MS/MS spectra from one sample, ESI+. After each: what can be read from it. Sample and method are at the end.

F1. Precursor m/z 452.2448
86.101 : 130; 100.080 : 296; 120.084 : 47; 146.085 : 999; 147.088 : 80; 156.070 : 71; 213.163 : 50 C11H21N2O2+; 239.179 : 74; 241.157 : 51 C12H21N2O3+; 259.168 : 185 C12H23N2O4+; 347.131 : 74; 365.138 : 56 C17H21N2O7+ loss of C5H13N; 377.178 : 47; 449.203 : 47
-> Ion C22H34N3O7+, likely [M+H]+ of C22H33N3O7; structure open. Class: Carboxylic acids and derivatives. Confidence 0.86. Retention time: 3.7 min.

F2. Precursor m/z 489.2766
70.071 : 42; 86.101 : 76; 88.081 : 51; 98.101 : 154; 116.074 : 294; 120.084 : 313; 145.064 : 475; 171.152 : 144; 199.147 : 999 C10H19N2O2+; 200.149 : 115; 227.142 : 306 C11H19N2O3+; 228.145 : 72; 231.135 : 50 C10H19N2O4+; 263.141 : 244 C14H19N2O3+
-> Best ion formula, uncertain: C25H37N4O6+. Confidence 0.64. Retention time: 3.7 min.

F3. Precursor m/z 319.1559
132.048 : 48; 151.126 : 294; 162.060 : 62; 231.079 : 251 C12H11N2O3+ loss of C2H8N4; 233.142 : 99 C12H17N4O+ loss of C2H2N2O2; 235.184 : 116; 259.121 : 291 C13H15N4O2+ loss of CH4N2O; 276.209 : 104; 277.131 : 999 C13H17N4O3+ loss of CH2N2; 278.133 : 113; 278.224 : 270; 280.204 : 89; 284.116 : 160 C14H14N5O2+ loss of H2O + NH3; 302.127 : 306 C14H16N5O3+ loss of NH3
-> Best ion formula, uncertain: C14H19N6O3+. This scan alone may not settle the call. Confidence 0.60. Retention time: 2.9 min.

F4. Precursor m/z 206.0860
117.060 : 209; 118.068 : 781 C5H12NS+ loss of C3H4O3; 130.068 : 999 C6H12NS+ loss of C2H4O3; 131.074 : 167; 132.084 : 377 C6H14NS+ loss of C2H2O3; 142.070 : 174 C7H12NS+ loss of CH2O2 + H2O; 143.076 : 269; 144.081 : 150; 146.028 : 280 C5H8NO2S+ loss of C3H8O; 146.063 : 532 C6H12NOS+ loss of C2H4O2; 149.111 : 182; 170.064 : 285 C8H12NOS+ loss of 2 H2O; 174.986 : 229; 184.972 : 193
-> Best ion formula, uncertain: C8H16NO3S+. This spectrum alone may not be enough to confirm it. Confidence 0.58. Retention time: 3.5 min.

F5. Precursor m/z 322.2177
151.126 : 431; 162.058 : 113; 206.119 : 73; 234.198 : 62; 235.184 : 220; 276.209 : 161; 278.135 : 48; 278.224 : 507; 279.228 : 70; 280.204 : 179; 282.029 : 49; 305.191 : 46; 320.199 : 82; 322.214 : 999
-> Formula candidates: C15H33NO4P+ 0.23. Retention time: 2.9 min.

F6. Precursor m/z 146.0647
77.043 : 34; 91.058 : 142 C4H11S+ loss of C2HNO; 95.053 : 21; 101.043 : 26; 105.049 : 75; 117.061 : 79; 118.068 : 59 C5H12NS+ loss of CO; 128.053 : 999 C6H10NS+ loss of H2O; 129.051 : 296; 130.045 : 43; 130.065 : 23; 132.048 : 43 C5H10NOS+ loss of CH2; 146.063 : 371 C6H12NOS+ (precursor)
-> Ion C6H12NOS+, likely [M+H]+ of C6H11NOS; structure open. This scan alone may not settle the call. Confidence 0.75. Retention time: 3.1 min.

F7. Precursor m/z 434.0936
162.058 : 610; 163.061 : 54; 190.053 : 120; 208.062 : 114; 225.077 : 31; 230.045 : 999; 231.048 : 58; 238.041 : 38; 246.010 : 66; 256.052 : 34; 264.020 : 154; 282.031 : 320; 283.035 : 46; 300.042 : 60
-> Formula candidates: C20H20NO8S+ 0.20. Retention time: 2.9 min.

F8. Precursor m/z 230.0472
70.071 : 113; 86.101 : 126; 116.053 : 132 C5H10NS+; 116.074 : 125; 134.063 : 204 C5H12NOS+ loss of C2HNaO3; 144.048 : 318 C6H10NOS+ loss of CH3NaO3; 158.099 : 173; 162.058 : 999 C6H12NO2S+ loss of CHNaO2; 163.061 : 414; 202.021 : 100; 210.044 : 117; 211.047 : 126; 220.032 : 110; 228.058 : 155
-> Ion C7H13NNaO4S+, likely [M+Na]+ of C7H13NO4S; structure open. Class: Carboxylic acids and derivatives. Another ion of the same compound would help confirm this. Confidence 0.78. Retention time: 2.8 min.

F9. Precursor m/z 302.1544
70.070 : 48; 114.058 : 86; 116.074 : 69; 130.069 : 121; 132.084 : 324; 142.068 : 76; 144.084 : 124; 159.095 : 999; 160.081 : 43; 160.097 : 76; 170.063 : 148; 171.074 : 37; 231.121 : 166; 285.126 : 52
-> Best ion formula, uncertain: C16H20N3O3+. This scan alone may not settle the call. Much of the strong signal is not assigned to this ion. Retention time: 3.2 min.

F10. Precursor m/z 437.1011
162.058 : 255; 163.061 : 34; 190.053 : 38; 208.063 : 41 C10H10NO4+; 230.045 : 999; 231.048 : 123; 246.010 : 29; 264.020 : 64; 282.030 : 129; 300.042 : 21
-> Best ion formula, uncertain: C20H18N2NaO8+. Confidence 0.87. Retention time: 2.8 min.

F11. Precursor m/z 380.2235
74.065 : 49; 86.101 : 195; 101.075 : 81; 120.084 : 66; 142.126 : 160; 143.123 : 73; 166.090 : 28; 169.136 : 26; 187.147 : 999 C9H19N2O2+; 188.150 : 86; 215.142 : 25
-> Tentatively Thr-Ile-Phe, CCC(C)C(NC(=O)C(N)C(C)O)C(=O)NC(Cc1ccccc1)C(=O)O or a related isomer (C19H29N3O5, [M+H]+). This scan alone may not settle the call. Confidence 0.50. Retention time: 3.5 min.
Possible structures for C19H29N3O5 [M+H]+ (probability): 0.06 Thr-Ile-Phe, CCC(C)C(NC(=O)C(N)C(C)O)C(=O)NC(Cc1ccccc1)C(=O)O | 0.04 Ile-Thr-Phe, CCC(C)C(N)C(=O)NC(C(=O)NC(Cc1ccccc1)C(=O)O)C(C)O | 0.03 Leu-Thr-Phe, CC(C)CC(N)C(=O)NC(C(=O)NC(Cc1ccccc1)C(=O)O)C(C)O | 0.03 Thr-Leu-Phe, CC(C)CC(NC(=O)C(N)C(C)O)C(=O)NC(Cc1ccccc1)C(=O)O | 0.84 none of these

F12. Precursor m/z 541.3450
100.080 : 264; 171.152 : 357; 205.136 : 45 C12H17N2O+; 206.121 : 354 C12H16NO2+; 207.123 : 45; 236.116 : 68; 277.194 : 185 C16H25N2O2+; 313.177 : 32 C15H25N2O5+; 375.279 : 47; 393.289 : 82; 394.289 : 32; 425.243 : 81 C25H33N2O4+; 539.271 : 72; 541.340 : 999 C30H45N4O5+ (precursor)
-> Best ion formula, uncertain: C30H45N4O5+. This scan alone may not settle the call. Confidence 0.67. Retention time: 3.6 min.

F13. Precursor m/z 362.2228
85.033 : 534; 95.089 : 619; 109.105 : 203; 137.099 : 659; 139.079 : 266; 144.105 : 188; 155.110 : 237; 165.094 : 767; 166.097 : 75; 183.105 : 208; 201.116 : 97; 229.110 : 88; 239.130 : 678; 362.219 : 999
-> Best ion formula, uncertain: C17H32NO7+. Much of the strong signal is not assigned to this ion. Retention time: 3.0 min.

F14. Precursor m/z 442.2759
72.086 : 60; 107.053 : 134; 149.063 : 53; 205.136 : 192 C12H17N2O+; 206.120 : 999 C12H16NO2+; 207.123 : 151; 220.136 : 76 C13H18NO2+; 223.147 : 45 C12H19N2O2+; 276.209 : 120 C16H26N3O+; 277.194 : 170 C16H25N2O2+; 278.197 : 36; 294.220 : 107 C16H28N3O2+; 425.245 : 84 C25H33N2O4+ loss of NH3; 442.272 : 255 C25H36N3O4+ (precursor)
-> Ion C25H36N3O4+, likely [M+H]+ of C25H35N3O4; structure open. Class: Phenols. Confidence 0.88. Retention time: 3.4 min.
Possible structures for C25H35N3O4 [M+H]+ (probability): 0.11 NCCCCN(CCCNC(=O)CCc1ccc(O)cc1)C(=O)CCc1ccc(O)cc1 (in silico) | 0.05 O=C(CCc1ccc(O)cc1)NCCCCNCCCNC(=O)CCc1ccc(O)cc1 (in silico) | 0.84 none of these

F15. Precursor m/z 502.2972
72.086 : 55; 137.063 : 207; 179.073 : 53 C10H11O3+; 235.147 : 168 C13H19N2O2+; 236.131 : 999 C13H18NO3+; 237.134 : 157; 250.146 : 72 C14H20NO3+; 253.157 : 70 C13H21N2O3+; 306.220 : 136 C17H28N3O2+; 307.205 : 183; 308.207 : 34; 324.231 : 121 C17H30N3O3+; 485.265 : 90 C27H37N2O6+ loss of NH3; 502.292 : 426 C27H40N3O6+ (precursor)
-> Best ion formula, uncertain: C27H40N3O6+. Confidence 0.60. Retention time: 3.6 min.
Possible structures for C27H39N3O6 [M+H]+ (probability): 0.09 COc1cc(CCC(=O)NCCCN(CCCCN)C(=O)CCc2ccc(O)c(OC)c2)ccc1O (in silico) | 0.04 COc1cc(CCC(=O)NCCCCNCCCNC(=O)CCc2ccc(O)c(OC)c2)ccc1O (in silico) | 0.87 none of these

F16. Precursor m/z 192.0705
91.059 : 29; 118.069 : 67 C5H12NS+ loss of C2H2O3; 128.053 : 581 C6H10NS+ loss of CH2O2 + H2O; 129.055 : 39; 132.048 : 95 C5H10NOS+ loss of C2H4O2; 146.063 : 999 C6H12NOS+ loss of CH2O2; 147.067 : 66; 149.111 : 78; 150.117 : 27
-> Tentatively N-acetyl-dl-methionine, CSCCC(NC(C)=O)C(=O)O (C7H13NO3S, [M+H]+). Class: Carboxylic acids and derivatives. Confidence 0.52. Retention time: 3.1 min.
Possible structures for C7H13NO3S [M+H]+ (probability): 0.52 N-acetyl-dl-methionine, CSCCC(NC(C)=O)C(=O)O | 0.05 CC(=O)CNC(CCS)C(=O)O | 0.43 none of these

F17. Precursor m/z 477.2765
86.101 : 61; 101.075 : 40; 116.074 : 329; 120.084 : 389; 121.087 : 42; 142.126 : 49; 143.123 : 29; 187.147 : 999 C9H19N2O2+; 188.150 : 131; 215.141 : 268 C10H19N2O3+; 216.145 : 35; 263.141 : 292 C14H19N2O3+; 264.144 : 69; 354.230 : 29
-> Best ion formula, uncertain: C24H37N4O6+. This scan alone may not settle the call. Confidence 0.71. Retention time: 3.7 min.
Possible structures for C24H36N4O6 [M+H]+ (probability): 0.06 CC(C)CC(NC(=O)C(N)C(C)O)C(=O)NC(Cc1ccccc1)C(=O)N1CCCC1C(=O)O (in silico) | 0.05 CCC(C)C(NC(=O)C(N)C(C)O)C(=O)NC(Cc1ccccc1)C(=O)N1CCCC1C(=O)O (in silico) | 0.89 none of these

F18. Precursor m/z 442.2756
72.086 : 47; 107.053 : 106; 149.063 : 45; 205.137 : 177 C12H17N2O+; 206.120 : 999 C12H16NO2+; 207.124 : 145; 220.136 : 76 C13H18NO2+; 223.147 : 47 C12H19N2O2+; 276.210 : 128 C16H26N3O+; 277.194 : 166; 278.197 : 33; 294.220 : 118 C16H28N3O2+; 425.246 : 90 C25H33N2O4+ loss of NH3; 442.272 : 316 C25H36N3O4+ (precursor)
-> Ion C25H36N3O4+, likely [M+H]+ of C25H35N3O4; structure open. Class: Phenols. Confidence 0.88. Retention time: 3.4 min.
Possible structures for C25H35N3O4 [M+H]+ (probability): 0.11 NCCCCN(CCCNC(=O)CCc1ccc(O)cc1)C(=O)CCc1ccc(O)cc1 (in silico) | 0.05 O=C(CCc1ccc(O)cc1)NCCCCNCCCNC(=O)CCc1ccc(O)cc1 (in silico) | 0.84 none of these

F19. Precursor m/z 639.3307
116.074 : 328; 218.105 : 257 C9H16NO5+; 236.115 : 261 C9H18NO6+; 263.141 : 999 C14H19N2O3+; 265.157 : 324 C14H21N2O3+; 279.135 : 291 C14H19N2O4+; 293.152 : 289 C15H21N2O4+; 295.167 : 548 C15H23N2O4+; 313.177 : 563 C15H25N2O5+; 323.162 : 430 C16H23N2O5+; 331.188 : 427 C15H27N2O6+; 341.173 : 334 C16H25N2O6+; 359.183 : 232 C16H27N2O7+; 470.231 : 222
-> Ion C30H47N4O11+, likely [M+H]+ of C30H46N4O11; structure open. This scan alone may not settle the call. Confidence 0.74. Retention time: 3.6 min.
Possible structures for C30H46N4O11 [M+H]+ (probability): 0.07 CC(C)CC(NC(=O)C(NCC(=O)C(O)C(O)C(O)CO)C(C)O)C(=O)NC(Cc1ccccc1)C(=O)N1CCCC1C(=O)O (in silico) | 0.06 CCC(C)C(NC(=O)C(NCC(=O)C(O)C(O)C(O)CO)C(C)O)C(=O)NC(Cc1ccccc1)C(=O)N1CCCC1C(=O)O (in silico) | 0.87 none of these

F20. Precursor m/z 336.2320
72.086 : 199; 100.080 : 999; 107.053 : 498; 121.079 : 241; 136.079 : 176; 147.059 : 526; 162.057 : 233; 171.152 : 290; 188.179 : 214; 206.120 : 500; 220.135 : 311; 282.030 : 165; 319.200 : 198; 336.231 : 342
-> Best ion formula, uncertain: C18H30N3O3+. This scan alone may not settle the call. Much of the strong signal is not assigned to this ion. Retention time: 2.9 min.

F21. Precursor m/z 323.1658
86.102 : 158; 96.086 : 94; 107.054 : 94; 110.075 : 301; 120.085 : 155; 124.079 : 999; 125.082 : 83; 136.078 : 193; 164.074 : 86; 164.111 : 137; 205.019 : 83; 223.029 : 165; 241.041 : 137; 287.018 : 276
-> Losses from the precursor: C8H13NO5 to 120.085. Retention time: 3.3 min.

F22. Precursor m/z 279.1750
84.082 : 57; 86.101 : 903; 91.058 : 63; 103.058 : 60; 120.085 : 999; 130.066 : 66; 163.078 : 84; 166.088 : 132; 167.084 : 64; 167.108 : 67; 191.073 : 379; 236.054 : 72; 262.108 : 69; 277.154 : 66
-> Best ion formula, uncertain: C20H23O+. Possibly formed in the source. Much of the strong signal is not assigned to this ion. Retention time: 3.3 min.

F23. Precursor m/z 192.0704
91.059 : 28; 118.069 : 62 C5H12NS+ loss of C2H2O3; 128.053 : 536 C6H10NS+ loss of CH2O2 + H2O; 129.054 : 55; 132.048 : 183 C5H10NOS+ loss of C2H4O2; 146.063 : 999 C6H12NOS+ loss of CH2O2; 147.067 : 68
-> Tentatively N-acetyl-dl-methionine, CSCCC(NC(C)=O)C(=O)O (C7H13NO3S, [M+H]+). Class: Carboxylic acids and derivatives. Confidence 0.52. Retention time: 3.1 min.
Possible structures for C7H13NO3S [M+H]+ (probability): 0.52 N-acetyl-dl-methionine, CSCCC(NC(C)=O)C(=O)O | 0.05 CC(=O)CNC(CCS)C(=O)O | 0.43 none of these

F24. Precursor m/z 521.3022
86.101 : 193; 100.080 : 165; 116.074 : 785; 118.090 : 999; 120.084 : 754; 211.146 : 960 C11H19N2O2+; 229.158 : 364 C11H21N2O3+; 231.173 : 888 C11H23N2O3+; 239.141 : 509 C12H19N2O3+; 257.152 : 251 C12H21N2O4+; 259.167 : 383 C12H23N2O4+; 263.141 : 880 C14H19N2O3+; 264.144 : 160; 406.238 : 156 C21H32N3O5+
-> Ion C26H41N4O7+, likely [M+H]+ of C26H40N4O7; structure open. Class: Carboxylic acids and derivatives. This scan alone may not settle the call. Confidence 0.87. Retention time: 3.8 min.

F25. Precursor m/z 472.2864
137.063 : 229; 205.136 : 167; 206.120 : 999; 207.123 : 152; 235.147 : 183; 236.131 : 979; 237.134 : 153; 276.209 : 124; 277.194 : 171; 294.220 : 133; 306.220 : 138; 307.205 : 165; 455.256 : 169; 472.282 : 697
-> Formula candidates: C23H42N3O5S+ 0.13. Retention time: 3.5 min.

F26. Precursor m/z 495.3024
100.080 : 36; 112.116 : 66; 129.142 : 45; 155.121 : 95; 225.093 : 69 C15H13O2+; 350.177 : 49 C22H24NO3+; 421.213 : 99 C25H29N2O4+ loss of C3H10N2; 422.216 : 33; 452.255 : 90 C26H34N3O4+ loss of C2H5N; 466.271 : 287 C27H36N3O4+ loss of CH3N; 467.274 : 95; 478.271 : 116 C28H36N3O4+ loss of NH3; 479.275 : 42; 495.297 : 999 C28H39N4O4+ (precursor)
-> Ion C28H39N4O4+, likely [M+H]+ of C28H38N4O4; structure open. This scan alone may not settle the call. Confidence 0.71. Retention time: 3.3 min.
Possible structures for C28H38N4O4 [M+H]+ (probability): 0.11 O=C1CC2NCCCNCCCCN(CCCN1)C(=O)CCc1ccc(O)c(c1)Oc1ccc2cc1 (in silico) | 0.89 none of these

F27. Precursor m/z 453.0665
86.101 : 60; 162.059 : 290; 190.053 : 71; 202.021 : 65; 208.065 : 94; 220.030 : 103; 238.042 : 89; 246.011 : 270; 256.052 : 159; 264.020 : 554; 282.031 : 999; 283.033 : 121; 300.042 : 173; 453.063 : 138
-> Formula candidates: C13H18N4O12P+ 0.23; C15H21N2O10S2+ 0.18. Retention time: 2.8 min.

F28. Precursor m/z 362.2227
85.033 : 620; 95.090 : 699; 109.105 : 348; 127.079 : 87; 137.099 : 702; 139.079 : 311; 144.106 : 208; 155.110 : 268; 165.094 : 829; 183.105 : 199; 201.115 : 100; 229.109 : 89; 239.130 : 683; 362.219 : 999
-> Best ion formula, uncertain: C17H32NO7+. Much of the strong signal is not assigned to this ion. Retention time: 3.1 min.

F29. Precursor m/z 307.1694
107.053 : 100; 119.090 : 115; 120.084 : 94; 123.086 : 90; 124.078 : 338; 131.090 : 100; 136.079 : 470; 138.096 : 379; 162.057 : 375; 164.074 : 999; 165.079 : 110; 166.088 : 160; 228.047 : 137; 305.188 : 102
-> Best ion formula, uncertain: C16H23N2O4+. This scan alone may not settle the call. Much of the strong signal is not assigned to this ion. Retention time: 3.8 min.

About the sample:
Sample origin: Mus musculus
Mass spectrometer: impact
Health: Chagas disease (infected)
Infection phase: post
Latitude and longitude as deposited: 32.84 N, 117.26 W
Treatment: Trypanosoma cruzi infection (CL+Luc)
Extract: 50% methanol
Material: feces
Time: day 7 post-infection
Method: LC-MS C18 positive ESI, maXis Impact
Keywords: Chagas, fecal, Trypanosoma cruzi
